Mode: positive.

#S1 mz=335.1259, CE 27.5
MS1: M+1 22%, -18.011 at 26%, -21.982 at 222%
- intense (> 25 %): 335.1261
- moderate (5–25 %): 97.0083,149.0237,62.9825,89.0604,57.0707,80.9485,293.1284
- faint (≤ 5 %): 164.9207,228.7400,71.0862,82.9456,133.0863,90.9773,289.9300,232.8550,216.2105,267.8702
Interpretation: Ion formula C19H20NaO4+; adduct and structure open. This ion alone may not settle the call. Retention time: 12.7 min.

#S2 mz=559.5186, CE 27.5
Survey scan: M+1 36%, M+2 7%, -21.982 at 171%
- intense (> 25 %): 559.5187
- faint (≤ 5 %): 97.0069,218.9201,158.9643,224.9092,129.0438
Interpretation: Ion formula C34H68N2NaO2+; adduct and structure open. This ion alone may not settle the call. Retention time: 12.7 min.

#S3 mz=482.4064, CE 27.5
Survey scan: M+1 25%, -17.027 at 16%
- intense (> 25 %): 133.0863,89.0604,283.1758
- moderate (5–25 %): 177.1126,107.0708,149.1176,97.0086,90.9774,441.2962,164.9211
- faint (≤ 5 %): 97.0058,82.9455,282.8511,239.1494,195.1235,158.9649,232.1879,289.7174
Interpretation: Ion C25H56NO7+, likely [M+NH4]+ of C25H52O7; structure open. Likely class: Organooxygen compounds. Retention time: 12.7 min.
Ranked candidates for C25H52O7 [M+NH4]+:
- CCCCCCCCCCCCCOCCOCCOCCOCCOCCOCCO (0.27)
- CCCCCCCCCCCC(C)OCCOCCOCCOCCOCCOCCO (in silico) (0.08)
- none of these (0.65)
Peak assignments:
- m/z 283.1758 C12H27O7+
- m/z 239.1494 C10H23O6+
- m/z 195.1235 C8H19O5+
- m/z 149.1176 C7H17O3+
- m/z 107.0708 C4H11O3+

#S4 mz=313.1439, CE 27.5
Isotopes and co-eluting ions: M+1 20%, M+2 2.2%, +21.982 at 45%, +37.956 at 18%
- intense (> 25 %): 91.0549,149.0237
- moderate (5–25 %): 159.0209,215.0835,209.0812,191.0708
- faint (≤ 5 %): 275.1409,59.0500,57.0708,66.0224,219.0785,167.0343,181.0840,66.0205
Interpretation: Likely Benzyl butyl phthalate, CCCCOC(=O)c1ccccc1C(=O)OCc1ccccc1 or a close isomer (C19H20O4, [M+H]+). Likely class: Benzene and substituted derivatives. Retention time: 12.7 min.
Ranked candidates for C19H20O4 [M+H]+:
- Benzyl butyl phthalate, CCCCOC(=O)c1ccccc1C(=O)OCc1ccccc1 (0.83)
- none of these (0.17)
Peak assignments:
- m/z 209.0812 C11H13O4+
- m/z 191.0708 C11H11O3+
- m/z 149.0237 C8H5O3+
- m/z 91.0549 C7H7+

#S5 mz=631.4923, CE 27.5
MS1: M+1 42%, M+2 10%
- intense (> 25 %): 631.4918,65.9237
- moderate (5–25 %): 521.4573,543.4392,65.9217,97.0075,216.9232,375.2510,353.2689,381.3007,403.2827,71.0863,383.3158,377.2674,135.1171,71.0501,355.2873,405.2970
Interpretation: Ion formula C37H68NaO6+; adduct and structure open. Likely class: Glycerolipids. A better scan would help confirm this. Retention time: 12.8 min.
Peak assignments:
- m/z 631.4918 C37H68NaO6+ precursor
- m/z 543.4392 C33H60NaO4+ loss of C4H8O2
- m/z 521.4573 C33H61O4+
- m/z 403.2827 C23H40NaO4+
- m/z 383.3158 C23H43O4+
- m/z 381.3007 C23H41O4+
- m/z 377.2674 C21H38NaO4+
- m/z 375.2510 C21H36NaO4+
- m/z 353.2689 C21H37O4+
- m/z 135.1171 C10H15+
- m/z 71.0863 C5H11+
- m/z 71.0501 C4H7O+

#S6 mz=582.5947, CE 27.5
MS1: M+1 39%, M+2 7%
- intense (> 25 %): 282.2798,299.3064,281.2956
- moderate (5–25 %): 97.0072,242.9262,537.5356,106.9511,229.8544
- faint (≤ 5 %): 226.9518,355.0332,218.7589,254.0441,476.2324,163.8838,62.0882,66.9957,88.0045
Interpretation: Ranked ion formulas (unconfirmed): C36H76N3O2+ (49% of fragment height). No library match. Retention time: 12.7 min.

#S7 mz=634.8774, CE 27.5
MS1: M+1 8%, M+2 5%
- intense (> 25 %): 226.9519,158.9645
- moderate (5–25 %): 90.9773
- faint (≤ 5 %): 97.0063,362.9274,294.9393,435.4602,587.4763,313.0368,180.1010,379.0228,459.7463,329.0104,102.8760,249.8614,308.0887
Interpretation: Reads as inorganic or metal-containing ion. Retention time: 12.7 min.

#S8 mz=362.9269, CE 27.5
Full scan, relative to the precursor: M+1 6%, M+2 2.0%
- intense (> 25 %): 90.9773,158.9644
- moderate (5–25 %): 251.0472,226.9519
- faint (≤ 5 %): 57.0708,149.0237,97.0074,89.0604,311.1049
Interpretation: Probably not a sample metabolite as such: salt cluster ion, C5H5O10Na6+. Retention time: 12.7 min.

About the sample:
Species: Homo sapiens
MS platform: Thermo Q Exactive Orbitrap
Material: Adipocyte spheroids
Strain: TERT-hWA
Treatment: adipogenic differentiation cocktail
Extract: ACN phase
Method: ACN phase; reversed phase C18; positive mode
Time: day 19
Title: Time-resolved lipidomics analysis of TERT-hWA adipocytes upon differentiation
